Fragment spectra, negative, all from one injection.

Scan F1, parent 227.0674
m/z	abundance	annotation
66.0236	49
78.9590	60
93.0345	67	C6H5O-
99.9259	232
111.0200	1000	C4H3N2O2-
121.0298	66	C7H5O2-
165.1282	88
183.1391	164
184.0619	54	C8H10NO4- (HNCO lost)
208.9760	107
209.1187	49
210.9742	70
ID: [M-H]- of C9H12N2O5; a weak lead is deoxyuridine, O=c1ccn(C2CC(O)C(CO)O2)c(=O)[nH]1 or something close to it. The spectrum may be mixed. Eluted at 205 s. Collision energy 40.
Candidates for C9H12N2O5 [M-H]-, with the chance of each: deoxyuridine, O=c1ccn(C2CC(O)C(CO)O2)c(=O)[nH]1, p=22%; O=Cc1cn(C2CC(O)C(CO)O2)c(=O)[nH]1, p=4%; O=C1C=NN(C2CC(O)C(CO)O2)C(=O)C1, p=3%; not listed, p=71%

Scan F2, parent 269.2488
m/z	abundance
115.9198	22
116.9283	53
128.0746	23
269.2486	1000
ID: Best ion formula, uncertain: C17H33O2-. Eluted at 206 s. Collision energy 40.

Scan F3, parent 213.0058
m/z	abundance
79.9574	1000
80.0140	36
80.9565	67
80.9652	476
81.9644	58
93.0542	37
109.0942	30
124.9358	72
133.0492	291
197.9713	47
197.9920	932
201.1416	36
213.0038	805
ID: Tentatively Indoxyl sulfate, O=S(=O)(O)Oc1c[nH]c2ccccc12 (C8H7NO4S, [M-H]-). What was isolated is the M+1 isotope of that ion. Eluted at 206 s. Collision energy 40.

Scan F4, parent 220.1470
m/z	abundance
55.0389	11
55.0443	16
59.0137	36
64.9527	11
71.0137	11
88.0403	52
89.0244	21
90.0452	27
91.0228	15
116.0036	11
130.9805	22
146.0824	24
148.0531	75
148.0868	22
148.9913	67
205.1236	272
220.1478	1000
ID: No annotation. The spectrum may be mixed. Eluted at 205 s. Collision energy 40.

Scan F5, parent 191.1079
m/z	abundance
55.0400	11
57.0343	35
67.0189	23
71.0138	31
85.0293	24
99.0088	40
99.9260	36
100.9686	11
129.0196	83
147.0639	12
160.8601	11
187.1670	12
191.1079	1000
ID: Ion C12H15O2-, likely [M-H]- of C12H16O2; structure open. Eluted at 207 s. Collision energy 40.

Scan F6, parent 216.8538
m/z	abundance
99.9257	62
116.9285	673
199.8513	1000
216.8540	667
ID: Likely inorganic or metal-containing ion. Eluted at 205 s. Collision energy 40.

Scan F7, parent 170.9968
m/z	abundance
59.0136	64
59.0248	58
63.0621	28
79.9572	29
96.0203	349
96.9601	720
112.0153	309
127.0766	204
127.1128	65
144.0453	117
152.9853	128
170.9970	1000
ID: Ion formula C3H7O6S-; adduct and structure open. The spectrum may be mixed. Eluted at 205 s. Collision energy 40.

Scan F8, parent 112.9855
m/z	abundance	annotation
68.9957	1000	CF3- (CO2 lost)
112.9857	45	C2F3O2- (precursor)
ID: [M-H]- of C2HF3O2, probably Trifluoroacetic acid, O=C(O)C(F)(F)F. Class: Carboxylic acids and derivatives. Eluted at 206 s. Collision energy 40.
Candidates for C2HF3O2 [M-H]-, with the chance of each: Trifluoroacetic acid, O=C(O)C(F)(F)F, p=79%; not listed, p=21%

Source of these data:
Instrument: Thermo Q Exactive HF-X Orbitrap
Run details: method: negative ion data-dependent MS/MS; run type: pooled QC; chromatography: HILIC; SeQuant ZIC- pHILIC (150 x 2.1mm,5um); material: Blood (serum)
Title: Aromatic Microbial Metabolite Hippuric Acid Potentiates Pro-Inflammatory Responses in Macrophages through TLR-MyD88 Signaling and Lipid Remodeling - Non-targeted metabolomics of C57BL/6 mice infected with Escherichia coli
